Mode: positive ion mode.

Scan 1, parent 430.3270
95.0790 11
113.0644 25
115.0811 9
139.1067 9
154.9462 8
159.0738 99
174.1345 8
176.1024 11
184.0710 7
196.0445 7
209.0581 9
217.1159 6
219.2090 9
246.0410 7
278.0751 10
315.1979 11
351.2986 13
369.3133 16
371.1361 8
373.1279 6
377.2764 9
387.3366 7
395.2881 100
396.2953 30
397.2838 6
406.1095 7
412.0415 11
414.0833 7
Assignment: Neutral losses: H2O + NH3 to 395.2881. The ion is C22H44N3O5+. Observed at 3.6 min.

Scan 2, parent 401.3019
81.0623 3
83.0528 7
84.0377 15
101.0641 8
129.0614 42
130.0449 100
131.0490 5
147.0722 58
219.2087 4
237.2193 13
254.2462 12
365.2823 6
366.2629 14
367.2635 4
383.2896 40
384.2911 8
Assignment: Neutral losses: H2O to 383.2896, H2O + NH3 to 366.2629. Formula: undetermined. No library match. Observed at 3.6 min.

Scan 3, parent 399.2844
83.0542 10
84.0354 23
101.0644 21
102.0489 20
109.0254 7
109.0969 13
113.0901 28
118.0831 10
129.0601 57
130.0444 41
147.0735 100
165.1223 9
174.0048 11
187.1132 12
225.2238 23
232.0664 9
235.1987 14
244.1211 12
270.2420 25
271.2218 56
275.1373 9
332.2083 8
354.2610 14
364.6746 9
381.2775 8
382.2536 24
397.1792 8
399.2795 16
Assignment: Neutral losses: CH3NO to 354.2610, C5H7NO3 to 270.2420. Best ion formula, uncertain: C21H39N2O5+. Some main peaks are unassigned, so the spectrum may be mixed. Observed at 3.7 min.

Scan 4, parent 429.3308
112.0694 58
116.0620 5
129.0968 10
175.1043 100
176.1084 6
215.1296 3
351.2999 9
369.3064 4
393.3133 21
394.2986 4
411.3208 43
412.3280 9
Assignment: Neutral losses: H2O to 411.3208. C23H45N2O5+; most likely C23H44N2O5 as [M+H]+. No structure assigned. Some main peaks are unassigned, so the spectrum may be mixed. Observed at 3.8 min.

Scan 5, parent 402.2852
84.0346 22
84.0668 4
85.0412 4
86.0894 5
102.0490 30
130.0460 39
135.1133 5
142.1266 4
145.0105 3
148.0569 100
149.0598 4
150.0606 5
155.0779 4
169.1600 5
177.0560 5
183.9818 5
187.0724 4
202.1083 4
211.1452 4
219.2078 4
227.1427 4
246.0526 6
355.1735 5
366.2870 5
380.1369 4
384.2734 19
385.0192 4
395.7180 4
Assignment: Neutral losses: H2O to 384.2734. C21H40NO6+; most likely C21H39NO6 as [M+H]+. No structure assigned. Some main peaks are unassigned, so the spectrum may be mixed. Observed at 3.8 min.

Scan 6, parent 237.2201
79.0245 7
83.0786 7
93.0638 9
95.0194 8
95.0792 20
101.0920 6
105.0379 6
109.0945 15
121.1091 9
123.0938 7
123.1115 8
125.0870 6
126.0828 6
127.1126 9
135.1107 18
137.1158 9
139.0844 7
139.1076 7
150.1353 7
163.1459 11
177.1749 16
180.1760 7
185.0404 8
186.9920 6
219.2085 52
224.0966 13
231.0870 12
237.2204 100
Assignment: Neutral losses: H2O to 219.2085. Best ion formula, uncertain: C16H29O+. Observed at 4.6 min.

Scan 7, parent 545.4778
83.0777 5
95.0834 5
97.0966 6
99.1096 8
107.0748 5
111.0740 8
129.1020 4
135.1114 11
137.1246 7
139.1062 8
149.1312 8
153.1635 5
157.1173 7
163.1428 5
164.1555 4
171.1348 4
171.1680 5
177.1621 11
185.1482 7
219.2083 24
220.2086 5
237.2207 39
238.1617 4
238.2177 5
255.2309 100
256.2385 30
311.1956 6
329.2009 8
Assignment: Fragments with one fitting formula: 135.1114 C5H15N2O2+. Tentative formulas, best first: C32H65O6+ (score 0.37, explains 40%). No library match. Observed at 4.6 min.

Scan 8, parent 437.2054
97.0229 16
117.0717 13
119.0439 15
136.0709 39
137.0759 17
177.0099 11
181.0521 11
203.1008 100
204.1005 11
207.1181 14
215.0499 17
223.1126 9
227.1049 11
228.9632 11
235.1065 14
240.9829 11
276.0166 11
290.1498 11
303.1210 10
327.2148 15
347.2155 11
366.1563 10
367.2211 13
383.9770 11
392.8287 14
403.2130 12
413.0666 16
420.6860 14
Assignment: C20H29N4O7+; most likely C20H28N4O7 as [M+H]+. No structure assigned. A better scan would help confirm this. Observed at 4.6 min.
Chance of each structure for C20H28N4O7 [M+H]+: 0.15 CC(N)C(=O)NC(Cc1ccc(O)cc1)C(=O)N1CCCC1C(=O)NC(CO)C(=O)O (in silico) | 0.85 something else

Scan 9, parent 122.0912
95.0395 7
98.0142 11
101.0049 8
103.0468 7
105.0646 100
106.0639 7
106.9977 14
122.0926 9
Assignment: Neutral losses: NH3 to 105.0646. Fragments with one fitting formula: 105.0646 C3H9N2O2+. Formula: undetermined. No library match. Observed at 5.9 min.

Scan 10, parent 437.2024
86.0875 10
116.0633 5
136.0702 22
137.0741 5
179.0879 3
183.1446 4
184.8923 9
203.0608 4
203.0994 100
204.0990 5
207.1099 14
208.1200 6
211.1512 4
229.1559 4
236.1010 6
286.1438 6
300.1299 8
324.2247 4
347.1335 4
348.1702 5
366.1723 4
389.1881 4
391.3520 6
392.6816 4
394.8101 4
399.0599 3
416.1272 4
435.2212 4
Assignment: Best ion formula, uncertain: C20H29N4O7+. A better scan would help confirm this. Observed at 7.0 min.

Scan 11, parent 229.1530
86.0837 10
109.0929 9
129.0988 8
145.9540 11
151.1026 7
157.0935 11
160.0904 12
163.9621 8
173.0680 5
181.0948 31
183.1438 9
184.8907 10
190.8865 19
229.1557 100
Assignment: Best ion formula, uncertain: C11H21N2O3+. This spectrum alone may not be enough to confirm it. Observed at 8.1 min.

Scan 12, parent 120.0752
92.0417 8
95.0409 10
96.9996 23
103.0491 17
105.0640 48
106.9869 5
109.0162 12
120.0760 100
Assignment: Neutral losses: NH3 to 103.0491. Fragments with one fitting formula: 103.0491 C3H7N2O2+. Formula: undetermined. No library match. Observed at 9.3 min.

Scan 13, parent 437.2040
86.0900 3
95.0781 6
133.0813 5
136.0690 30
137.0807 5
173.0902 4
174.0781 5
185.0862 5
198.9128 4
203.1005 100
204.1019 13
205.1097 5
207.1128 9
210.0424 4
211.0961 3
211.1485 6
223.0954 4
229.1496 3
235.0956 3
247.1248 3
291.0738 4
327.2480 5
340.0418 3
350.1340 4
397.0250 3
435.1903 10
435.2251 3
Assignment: C20H29N4O7+; most likely C20H28N4O7 as [M+H]+. No structure assigned. A better scan would help confirm this. Observed at 9.8 min.
Chance of each structure for C20H28N4O7 [M+H]+: 0.17 CC(N)C(=O)NC(Cc1ccc(O)cc1)C(=O)N1CCCC1C(=O)NC(CO)C(=O)O (in silico) | 0.83 something else

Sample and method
Source given for the study: Homo sapiens
Mass spectrometer: maXis
Material: culture supernatant
Medium: tryptic soy broth
Extract: SPE, 100% methanol elution
Method: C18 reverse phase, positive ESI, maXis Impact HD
Strain: Rhodococcus erythropolis SK121
Setting: aerobic
Project: HMP cultures full set
Accession: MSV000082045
